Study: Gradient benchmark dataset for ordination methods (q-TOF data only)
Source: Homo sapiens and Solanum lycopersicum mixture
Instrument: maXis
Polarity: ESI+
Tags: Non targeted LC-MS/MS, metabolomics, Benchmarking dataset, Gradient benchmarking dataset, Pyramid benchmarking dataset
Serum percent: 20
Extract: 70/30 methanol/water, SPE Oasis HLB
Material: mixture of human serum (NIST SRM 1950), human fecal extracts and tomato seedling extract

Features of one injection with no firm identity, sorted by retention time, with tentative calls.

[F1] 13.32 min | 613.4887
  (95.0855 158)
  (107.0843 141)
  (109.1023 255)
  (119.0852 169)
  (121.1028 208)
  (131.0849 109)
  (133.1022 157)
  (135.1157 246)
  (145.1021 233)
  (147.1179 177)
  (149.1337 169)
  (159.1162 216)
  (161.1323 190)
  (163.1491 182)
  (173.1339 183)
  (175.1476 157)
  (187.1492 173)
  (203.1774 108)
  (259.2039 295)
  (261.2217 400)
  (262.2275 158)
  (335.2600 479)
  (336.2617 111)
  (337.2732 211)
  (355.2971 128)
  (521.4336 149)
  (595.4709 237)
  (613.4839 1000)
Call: Composition C39H65O5+; not identified further. A better scan would help confirm this.

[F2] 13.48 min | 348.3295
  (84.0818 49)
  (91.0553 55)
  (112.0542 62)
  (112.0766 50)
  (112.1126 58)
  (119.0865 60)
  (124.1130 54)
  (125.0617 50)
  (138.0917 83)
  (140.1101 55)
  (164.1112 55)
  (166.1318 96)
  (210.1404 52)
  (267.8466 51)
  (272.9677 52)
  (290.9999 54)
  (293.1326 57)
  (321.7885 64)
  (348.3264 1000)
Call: Composition C23H42NO+; not identified further. A better scan would help confirm this.

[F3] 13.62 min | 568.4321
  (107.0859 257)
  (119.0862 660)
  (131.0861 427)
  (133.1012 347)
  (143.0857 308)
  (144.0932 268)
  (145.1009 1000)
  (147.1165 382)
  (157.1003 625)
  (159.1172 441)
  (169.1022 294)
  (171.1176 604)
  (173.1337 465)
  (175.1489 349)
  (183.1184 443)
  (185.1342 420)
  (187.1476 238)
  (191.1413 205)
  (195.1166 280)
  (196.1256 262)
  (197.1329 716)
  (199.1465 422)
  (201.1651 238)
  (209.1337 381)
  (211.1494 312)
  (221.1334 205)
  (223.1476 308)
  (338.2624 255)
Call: Low-mass fragments fit 159.1172 C12H15+, 147.1165 C11H15+, 145.1009 C11H13+, 143.0857 C11H11+, 133.1012 C10H13+, 131.0861 C10H11+, 107.0859 C8H11+. No formula scored well. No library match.

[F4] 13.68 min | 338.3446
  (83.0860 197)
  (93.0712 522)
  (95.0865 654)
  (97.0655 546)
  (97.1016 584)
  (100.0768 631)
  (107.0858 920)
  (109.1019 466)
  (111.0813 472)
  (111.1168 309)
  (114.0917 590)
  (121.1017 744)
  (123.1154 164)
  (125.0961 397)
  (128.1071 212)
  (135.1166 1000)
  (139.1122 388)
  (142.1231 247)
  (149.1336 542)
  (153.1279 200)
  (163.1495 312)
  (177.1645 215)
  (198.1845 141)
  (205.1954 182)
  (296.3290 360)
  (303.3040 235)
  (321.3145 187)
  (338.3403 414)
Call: Likely formula C22H43NO ([M+H]+, ion C22H44NO+).
Peak formulas, by exact mass: 83.0860: C6H11+ | 95.0865: C7H11+ | 97.0655: C6H9O+ | 97.1016: C7H13+ | 107.0858: C8H11+ | 109.1019: C8H13+ | 111.0813: C7H11O+ | 111.1168: C8H15+ | 114.0917: C6H12NO+ | 121.1017: C9H13+ | 125.0961: C8H13O+ | 128.1071: C7H14NO+ | 135.1166: C10H15+ | 139.1122: C9H15O+ | 142.1231: C8H16NO+ | 153.1279: C10H17O+ | 177.1645: C13H21+ | 198.1845: C12H24NO+ | 303.3040: C22H39+ | 321.3145: C22H41O+ | 338.3403: precursor

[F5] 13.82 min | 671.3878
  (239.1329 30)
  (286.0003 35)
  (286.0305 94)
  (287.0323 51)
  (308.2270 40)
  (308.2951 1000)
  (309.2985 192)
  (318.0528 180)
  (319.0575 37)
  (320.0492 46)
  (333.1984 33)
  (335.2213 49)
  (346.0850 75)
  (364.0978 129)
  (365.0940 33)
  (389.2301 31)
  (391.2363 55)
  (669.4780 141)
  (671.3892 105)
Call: Ion formula probably C38H56ClN2O6+.
Structure candidates for C38H55ClN2O6 [M+H]+, most likely first: CCCCCCCCC=CCCCCCCCC(=O)NCCOCc1nc(C)c(C(=O)OC)c(-c2ccccc2Cl)c1C(=O)OCC (in silico): 20% | other: 80%
Peak formulas, by exact mass: 287.0323: C12H12ClO6+ | 308.2951: C20H38NO+ | 318.0528: C16H13ClNO4+ | 335.2213: C20H31O4+ | 391.2363: C19H36ClN2O4+ | 671.3892: precursor

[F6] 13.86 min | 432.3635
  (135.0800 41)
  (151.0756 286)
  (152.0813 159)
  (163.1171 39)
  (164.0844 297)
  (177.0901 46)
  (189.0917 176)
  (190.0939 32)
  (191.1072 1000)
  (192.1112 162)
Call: Low-mass fragments fit 152.0813 C7H10N3O+, 151.0756 C9H11O2+. Candidate ion formulas, none certain: C24H51NO3P+ (score 0.09, explains 38%). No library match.

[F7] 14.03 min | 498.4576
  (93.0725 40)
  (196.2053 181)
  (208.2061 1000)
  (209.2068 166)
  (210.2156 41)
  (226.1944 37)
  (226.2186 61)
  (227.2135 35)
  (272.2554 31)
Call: Candidate ion formulas, none certain: C30H60NO4+ (score 0.24, explains 33%). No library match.

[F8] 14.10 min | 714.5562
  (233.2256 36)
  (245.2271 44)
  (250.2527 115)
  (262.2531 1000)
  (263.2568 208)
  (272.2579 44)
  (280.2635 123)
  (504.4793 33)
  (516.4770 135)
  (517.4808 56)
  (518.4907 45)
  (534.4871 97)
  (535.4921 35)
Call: Likely formula C40H75NO9 ([M+H]+, ion C40H76NO9+). Class: Sphingolipids.
Peak formulas, by exact mass: 245.2271: C18H29+ | 250.2527: C17H32N+ | 262.2531: C18H32N+ | 272.2579: C16H34NO2+ | 280.2635: C18H34NO+ | 516.4770: C34H62NO2+ | 534.4871: C34H64NO3+

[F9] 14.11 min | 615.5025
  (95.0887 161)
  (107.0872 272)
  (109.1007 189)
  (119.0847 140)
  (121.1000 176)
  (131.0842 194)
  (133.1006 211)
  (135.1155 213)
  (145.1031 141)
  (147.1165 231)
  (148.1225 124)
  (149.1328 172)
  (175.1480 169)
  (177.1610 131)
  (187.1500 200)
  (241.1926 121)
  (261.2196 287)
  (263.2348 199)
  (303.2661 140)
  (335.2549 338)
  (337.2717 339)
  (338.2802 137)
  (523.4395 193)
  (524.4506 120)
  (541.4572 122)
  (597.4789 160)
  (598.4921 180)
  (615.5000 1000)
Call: Composition C39H67O5+; not identified further. A better scan would help confirm this.

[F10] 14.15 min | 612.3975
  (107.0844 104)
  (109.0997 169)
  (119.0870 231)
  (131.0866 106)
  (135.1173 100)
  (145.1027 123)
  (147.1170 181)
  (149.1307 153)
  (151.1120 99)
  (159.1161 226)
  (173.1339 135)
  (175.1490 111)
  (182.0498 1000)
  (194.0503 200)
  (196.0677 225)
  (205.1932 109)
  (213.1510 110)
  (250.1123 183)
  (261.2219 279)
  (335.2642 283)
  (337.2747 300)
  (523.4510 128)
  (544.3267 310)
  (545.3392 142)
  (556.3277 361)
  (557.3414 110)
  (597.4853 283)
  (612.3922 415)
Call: Low-mass fragments fit 151.1120 C10H15O+, 147.1170 C11H15+, 135.1173 C10H15+. No formula scored well. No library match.

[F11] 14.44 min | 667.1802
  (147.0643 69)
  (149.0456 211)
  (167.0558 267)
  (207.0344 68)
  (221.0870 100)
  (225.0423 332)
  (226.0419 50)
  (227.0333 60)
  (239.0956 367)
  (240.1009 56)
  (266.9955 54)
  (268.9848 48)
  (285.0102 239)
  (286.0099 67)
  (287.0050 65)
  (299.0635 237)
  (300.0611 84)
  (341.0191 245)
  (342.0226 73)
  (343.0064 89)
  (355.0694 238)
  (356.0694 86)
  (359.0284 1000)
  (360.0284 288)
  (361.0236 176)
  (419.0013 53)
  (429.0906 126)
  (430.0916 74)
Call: Likely siloxane background ion.

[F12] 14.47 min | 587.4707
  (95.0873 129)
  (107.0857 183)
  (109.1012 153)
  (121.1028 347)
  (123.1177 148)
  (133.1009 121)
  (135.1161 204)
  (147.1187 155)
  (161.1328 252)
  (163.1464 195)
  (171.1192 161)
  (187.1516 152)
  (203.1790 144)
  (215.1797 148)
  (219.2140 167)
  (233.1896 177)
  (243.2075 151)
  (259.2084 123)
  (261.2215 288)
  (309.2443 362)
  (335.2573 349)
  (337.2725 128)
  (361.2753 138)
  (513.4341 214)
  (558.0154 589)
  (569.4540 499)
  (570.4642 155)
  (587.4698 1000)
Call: Ion formula probably C37H63O5+.

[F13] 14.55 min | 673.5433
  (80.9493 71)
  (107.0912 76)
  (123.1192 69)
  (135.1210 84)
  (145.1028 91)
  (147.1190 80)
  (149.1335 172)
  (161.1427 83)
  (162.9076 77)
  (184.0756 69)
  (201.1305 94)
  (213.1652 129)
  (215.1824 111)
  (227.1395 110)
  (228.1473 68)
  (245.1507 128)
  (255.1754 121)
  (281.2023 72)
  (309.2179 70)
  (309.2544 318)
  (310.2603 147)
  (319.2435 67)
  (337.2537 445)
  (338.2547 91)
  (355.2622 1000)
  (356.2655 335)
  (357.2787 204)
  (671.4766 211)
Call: Ion formula probably C42H73O6+. The call may need more than this one scan.
Peak formulas, by exact mass: 149.1335: C11H17+ | 255.1754: C18H23O+ | 337.2537: C24H33O+ | 355.2622: C24H35O2+ | 357.2787: C24H37O2+

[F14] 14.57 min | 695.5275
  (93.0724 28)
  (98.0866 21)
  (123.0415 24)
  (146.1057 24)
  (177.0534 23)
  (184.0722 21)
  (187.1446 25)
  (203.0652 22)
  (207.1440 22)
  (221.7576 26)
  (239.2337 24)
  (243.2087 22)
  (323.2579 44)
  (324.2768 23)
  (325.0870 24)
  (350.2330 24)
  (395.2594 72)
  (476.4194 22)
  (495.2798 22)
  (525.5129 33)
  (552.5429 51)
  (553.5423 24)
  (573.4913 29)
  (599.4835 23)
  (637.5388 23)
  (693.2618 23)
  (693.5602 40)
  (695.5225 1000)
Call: Ion formula probably C42H72NaO6+. A better scan would help confirm this.

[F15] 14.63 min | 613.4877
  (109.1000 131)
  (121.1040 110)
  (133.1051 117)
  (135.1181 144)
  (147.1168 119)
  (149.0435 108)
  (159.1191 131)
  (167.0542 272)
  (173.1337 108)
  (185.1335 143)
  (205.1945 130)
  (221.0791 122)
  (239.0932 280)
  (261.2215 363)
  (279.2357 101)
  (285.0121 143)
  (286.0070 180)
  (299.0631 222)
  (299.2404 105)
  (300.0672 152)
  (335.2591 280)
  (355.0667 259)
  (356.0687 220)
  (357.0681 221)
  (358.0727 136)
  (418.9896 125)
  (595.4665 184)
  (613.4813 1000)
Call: Likely formula C39H64O5 ([M+H]+, ion C39H65O5+).

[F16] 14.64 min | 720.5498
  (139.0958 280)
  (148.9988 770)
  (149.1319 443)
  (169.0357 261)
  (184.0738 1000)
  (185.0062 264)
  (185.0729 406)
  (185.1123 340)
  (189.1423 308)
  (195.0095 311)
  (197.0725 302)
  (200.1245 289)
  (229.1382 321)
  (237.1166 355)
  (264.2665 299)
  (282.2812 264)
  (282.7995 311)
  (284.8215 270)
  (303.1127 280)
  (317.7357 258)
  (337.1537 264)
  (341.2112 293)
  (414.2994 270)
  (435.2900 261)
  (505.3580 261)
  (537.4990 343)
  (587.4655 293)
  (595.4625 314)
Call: Low-mass fragments fit 149.1319 C11H17+. No formula scored well. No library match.

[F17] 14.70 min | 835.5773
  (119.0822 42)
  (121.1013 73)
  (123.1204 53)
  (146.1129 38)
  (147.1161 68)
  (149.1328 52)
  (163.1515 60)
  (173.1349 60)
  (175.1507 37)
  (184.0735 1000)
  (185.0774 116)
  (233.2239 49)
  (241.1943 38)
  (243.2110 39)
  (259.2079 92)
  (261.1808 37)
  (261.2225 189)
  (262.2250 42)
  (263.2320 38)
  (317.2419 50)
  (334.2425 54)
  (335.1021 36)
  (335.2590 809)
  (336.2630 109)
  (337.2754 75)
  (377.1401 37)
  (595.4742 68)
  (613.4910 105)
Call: Low-mass fragments fit 149.1328 C11H17+, 121.1013 C9H13+. No formula scored well. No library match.

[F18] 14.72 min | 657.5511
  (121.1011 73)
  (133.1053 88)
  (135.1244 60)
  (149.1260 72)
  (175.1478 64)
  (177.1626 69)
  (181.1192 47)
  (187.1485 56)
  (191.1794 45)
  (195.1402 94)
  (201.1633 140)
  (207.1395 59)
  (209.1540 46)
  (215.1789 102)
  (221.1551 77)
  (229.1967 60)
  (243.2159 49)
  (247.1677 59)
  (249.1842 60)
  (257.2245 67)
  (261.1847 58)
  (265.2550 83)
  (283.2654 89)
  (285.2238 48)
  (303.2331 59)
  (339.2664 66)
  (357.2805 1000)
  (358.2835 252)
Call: Composition C42H73O5+; not identified further. A better scan would help confirm this.

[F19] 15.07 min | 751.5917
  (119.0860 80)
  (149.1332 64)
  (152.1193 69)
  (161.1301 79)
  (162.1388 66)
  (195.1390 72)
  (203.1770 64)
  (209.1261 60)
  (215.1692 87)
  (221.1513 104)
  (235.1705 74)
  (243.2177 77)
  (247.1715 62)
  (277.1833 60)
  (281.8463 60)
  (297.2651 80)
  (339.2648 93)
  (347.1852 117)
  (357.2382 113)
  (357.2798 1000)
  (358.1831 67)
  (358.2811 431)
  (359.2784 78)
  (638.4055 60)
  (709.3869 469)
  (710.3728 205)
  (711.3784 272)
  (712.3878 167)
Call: Ion formula probably C48H79O6+. A better scan would help confirm this. Much of the strong signal is not assigned to this ion.
